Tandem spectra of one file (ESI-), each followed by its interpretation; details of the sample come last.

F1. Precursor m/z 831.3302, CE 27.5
59.014	38	C2H3O2-
60.993	5	CHO3-
67.019	13	C4H3O-
69.035	4	C4H5O-
71.014	9	C3H3O2-
73.030	3
85.029	7	C4H5O2-
87.009	18	C3H3O3-
93.035	100	C6H5O-
94.038	4
96.960	10
99.009	3
101.024	4
109.030	4
111.045	12	C6H7O2-
113.025	4	C5H5O3-
133.029	6	C8H5O2-
134.038	12	C8H6O2-•
135.046	7	C8H7O2-
137.025	7	C7H5O3-
149.024	3
150.033	7
155.035	3
161.025	3
165.056	7	C9H9O3-
173.046	50	C7H9O5-
174.049	3
179.036	4
191.056	31	C7H11O6-
195.066	5
263.150	3
449.144	12
481.172	76	C23H29O11-
482.179	8
799.304	8	C37H51O19- (CH4O lost)
831.342	4
-> Best ion formula, uncertain: C38H55O20-. (p = 0.80).

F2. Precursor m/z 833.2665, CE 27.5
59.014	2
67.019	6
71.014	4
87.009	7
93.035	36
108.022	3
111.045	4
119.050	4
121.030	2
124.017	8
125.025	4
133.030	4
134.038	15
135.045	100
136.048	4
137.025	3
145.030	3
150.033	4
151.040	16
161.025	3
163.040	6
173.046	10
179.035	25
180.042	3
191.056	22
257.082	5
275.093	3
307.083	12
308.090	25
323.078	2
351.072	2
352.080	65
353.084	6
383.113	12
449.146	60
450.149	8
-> Low-mass fragments fit 93.035 C6H5O-, 87.009 C3H3O3-, 67.019 C4H3O-. Often a marker: 93.035 (phenolate); isomers are possible. No formula scored well. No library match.

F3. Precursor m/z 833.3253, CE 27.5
59.014	7	C2H3O2-
71.014	7	C3H3O2-
85.030	2
87.009	2
89.024	4	C3H5O3-
93.035	7	C6H5O-
96.960	7
101.025	4
109.066	3
134.038	3
135.045	14	C8H7O2-
163.113	3
173.045	3
179.035	3
190.051	3
191.056	6	C7H11O6-
198.093	3
207.103	11	C12H15O3-
209.118	13	C12H17O3-
225.113	7	C12H17O4-
239.119	12	C15H15N2O-
241.098	74	C14H13N2O2-
242.102	6
256.122	43	C15H16N2O2-•
257.125	3
300.112	9
308.090	3
315.135	100	C17H19N2O4-
316.138	10
337.119	3
352.080	8	C14H14N3O8-
397.135	4
449.146	8	C22H25O10-
517.183	16	C25H29N2O10-
518.189	3
815.372	3
-> Best ion formula, uncertain: C42H49N4O14-. (p = 0.73).

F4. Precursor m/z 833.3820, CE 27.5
59.014	29	C2H3O2-
71.014	25	C3H3O2-
81.035	5	C5H5O-
83.050	10	C5H7O-
85.030	8	C4H5O2-
87.009	5	C3H3O3-
89.025	17	C3H5O3-
96.960	6
97.030	10	C5H5O2-
101.025	18	C4H5O3-
109.066	29	C7H9O-
113.025	9	C5H5O3-
119.035	4	C4H7O4-
125.025	6	C6H5O3-
135.081	5	C9H11O-
163.113	20	C11H15O-
165.128	4
171.103	4	C9H15O3-
179.057	5	C6H11O6-
181.123	4	C11H17O2-
191.056	4	C7H11O6-
207.103	78	C12H15O3-
208.106	5
209.118	100	C12H17O3-
210.121	6
225.113	42	C12H17O4-
227.129	12	C12H19O4-
235.082	4	C9H15O7-
397.135	26	C15H25O12-
415.145	10
417.228	5
605.246	5	C27H41O15-
623.258	7	C27H43O16-
797.361	15	C39H57O17- (2 H2O lost)
815.373	18	C39H59O18- (H2O lost)
833.382	35	C39H61O19- precursor
-> Best ion formula, uncertain: C39H61O19-. (p = 0.56).

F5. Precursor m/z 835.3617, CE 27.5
59.014	100	C2H3O2-
71.014	7	C3H3O2-
73.030	2
85.030	4
89.025	3
93.035	1
95.014	1
96.960	2
101.025	4	C4H5O3-
113.025	5	C5H5O3-
161.046	3
191.056	4
313.166	2
331.176	5
373.187	11	C18H29O8-
374.192	1
-> Best ion formula, uncertain: C38H59O20-. (p = 0.57).

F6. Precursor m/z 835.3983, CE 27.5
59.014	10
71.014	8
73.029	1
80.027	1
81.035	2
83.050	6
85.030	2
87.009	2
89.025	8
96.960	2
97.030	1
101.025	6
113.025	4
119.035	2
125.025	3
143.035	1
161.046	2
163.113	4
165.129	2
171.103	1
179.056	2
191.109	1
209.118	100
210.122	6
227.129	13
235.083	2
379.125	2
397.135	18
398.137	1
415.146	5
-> Low-mass fragments fit 101.025 C4H5O3-, 89.025 C3H5O3-, 83.050 C5H7O-, 71.014 C3H3O2-, 59.014 C2H3O2-. No formula scored well. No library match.

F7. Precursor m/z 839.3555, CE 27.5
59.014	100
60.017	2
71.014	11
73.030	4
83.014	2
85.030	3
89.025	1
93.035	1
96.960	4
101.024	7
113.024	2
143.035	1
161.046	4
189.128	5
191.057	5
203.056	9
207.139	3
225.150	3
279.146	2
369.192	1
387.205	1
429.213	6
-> Low-mass fragments fit 101.024 C4H5O3-, 71.014 C3H3O2-, 59.014 C2H3O2-. No formula scored well. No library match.

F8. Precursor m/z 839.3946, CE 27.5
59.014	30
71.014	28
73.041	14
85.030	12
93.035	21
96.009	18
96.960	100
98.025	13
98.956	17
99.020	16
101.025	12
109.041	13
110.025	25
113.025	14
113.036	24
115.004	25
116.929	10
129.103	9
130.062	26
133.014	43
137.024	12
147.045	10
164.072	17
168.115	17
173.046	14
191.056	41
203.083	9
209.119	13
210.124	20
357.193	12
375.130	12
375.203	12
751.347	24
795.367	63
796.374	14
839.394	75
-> Low-mass fragments fit 168.115 C8H14N3O-, 137.024 C7H5O3-, 129.103 C6H13N2O-, 115.004 C4H3O4-, 113.036 C4H5N2O2-, 113.025 C5H5O3-, 110.025 C5H4NO2-, 109.041 C5H5N2O-, 101.025 C4H5O3-, 99.020 C3H3N2O2-, 98.025 C4H4NO2-, 96.009 C4H2NO2-, 93.035 C6H5O-, 85.030 C4H5O2-, 73.041 C2H5N2O-, 71.014 C3H3O2-, 59.014 C2H3O2-. Often a marker: 93.035 (phenolate); isomers are possible. No formula scored well. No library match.

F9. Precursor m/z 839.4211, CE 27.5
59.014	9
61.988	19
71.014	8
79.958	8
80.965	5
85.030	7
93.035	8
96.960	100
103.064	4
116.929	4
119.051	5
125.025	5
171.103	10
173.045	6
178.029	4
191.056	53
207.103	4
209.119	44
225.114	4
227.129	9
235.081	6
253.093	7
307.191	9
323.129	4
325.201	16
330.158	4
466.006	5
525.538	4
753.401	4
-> Low-mass fragments fit 171.103 C9H15O3-, 93.035 C6H5O-, 85.030 C4H5O2-, 71.014 C3H3O2-, 59.014 C2H3O2-. No formula scored well. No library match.

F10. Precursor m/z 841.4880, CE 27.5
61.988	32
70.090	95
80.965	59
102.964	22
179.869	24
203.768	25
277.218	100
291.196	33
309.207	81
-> Best ion formula, uncertain: C44H74O13P-.

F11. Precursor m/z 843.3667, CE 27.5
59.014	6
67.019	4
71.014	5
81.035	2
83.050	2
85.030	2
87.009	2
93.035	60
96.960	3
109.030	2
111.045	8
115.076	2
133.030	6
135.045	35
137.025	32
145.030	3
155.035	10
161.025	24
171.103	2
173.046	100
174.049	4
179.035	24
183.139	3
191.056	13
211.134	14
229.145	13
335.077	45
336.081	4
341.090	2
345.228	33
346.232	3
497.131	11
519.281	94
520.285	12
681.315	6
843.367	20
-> Low-mass fragments fit 155.035 C7H7O4-, 111.045 C6H7O2-, 93.035 C6H5O-, 59.014 C2H3O2-. Often a marker: 93.035 (phenolate); isomers are possible. No formula scored well. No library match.

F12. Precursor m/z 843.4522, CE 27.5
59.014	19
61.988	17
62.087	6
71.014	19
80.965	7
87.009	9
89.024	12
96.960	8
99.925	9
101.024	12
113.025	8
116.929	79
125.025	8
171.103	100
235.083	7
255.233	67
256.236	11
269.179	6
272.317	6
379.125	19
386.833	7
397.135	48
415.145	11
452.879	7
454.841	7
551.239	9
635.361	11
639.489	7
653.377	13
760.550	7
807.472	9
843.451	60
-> Low-mass fragments fit 171.103 C9H15O3-, 125.025 C6H5O3-, 113.025 C5H5O3-, 89.024 C3H5O3-, 87.009 C3H3O3-, 71.014 C3H3O2-, 59.014 C2H3O2-. No formula scored well. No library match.

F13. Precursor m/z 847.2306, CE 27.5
59.014	1
133.030	8	C8H5O2-
165.020	1
199.040	1
200.047	1
211.040	2
212.048	3
227.035	2
255.030	2
256.038	10	C14H8O5-•
257.042	1
267.029	1
269.046	2
283.025	3
284.033	13	C15H8O6-•
285.038	1
298.048	3
299.056	100	C16H11O6-
300.060	9
461.109	62	C22H21O11-
462.112	8
-> Best ion formula, uncertain: C39H43O21-. (p = 0.70).

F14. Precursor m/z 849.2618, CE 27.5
59.014	4	C2H3O2-
60.993	4	CHO3-
67.019	10	C4H3O-
69.034	5	C4H5O-
71.014	7	C3H3O2-
81.035	3
83.050	2
85.030	3
87.009	14	C3H3O3-
93.035	78	C6H5O-
96.960	3
111.045	10	C6H7O2-
117.035	3
119.050	33	C8H7O-
133.030	9	C8H5O2-
134.038	8
135.045	26	C8H7O2-
137.024	3
145.030	15	C9H5O2-
155.035	3
161.025	23	C9H5O3-
161.061	3
162.032	5
163.040	32	C9H7O3-
173.046	36	C7H9O5-
179.035	7	C9H7O4-
191.056	12	C7H11O6-
197.118	3
209.119	5	C12H17O3-
235.061	5	C12H11O5-
253.072	21	C12H13O6-
275.093	3
399.109	100	C21H19O8-
400.112	11
449.145	72	C22H25O10-
450.149	9
-> Best ion formula, uncertain: C43H45O18-. (p = 0.52).

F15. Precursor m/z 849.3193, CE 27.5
59.014	56	C2H3O2-
67.019	5	C4H3O-
71.014	12	C3H3O2-
73.030	7	C3H5O2-
83.014	4
85.030	4	C4H5O2-
87.009	7	C3H3O3-
89.025	4
93.035	34	C6H5O-
101.025	11	C4H5O3-
108.022	4
111.045	4	C6H7O2-
113.025	6	C5H5O3-
121.030	3
124.017	8
125.025	4	C6H5O3-
133.030	4
134.038	15	C8H6O2-•
135.045	100	C8H7O2-
136.048	3
137.025	3
150.033	5
151.040	16	C8H7O3-
161.025	3
161.045	3
173.046	9	C7H9O5-
179.035	23	C9H7O4-
191.056	23	C7H11O6-
257.082	4
275.093	3
307.083	10	C15H15O7-
308.090	23	C15H16O7-•
352.080	49	C16H16O9-•
353.083	3
449.146	38	C22H25O10-
450.149	4
-> Best ion formula, uncertain: C41H53O19-. (p = 0.76).

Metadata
Organism listed for the study: Juncus setchuensis
Acquired on: Q Exactive
Dataset: Reference metabolome of Juncus setchuensis, several tissues, redundant spectra removed
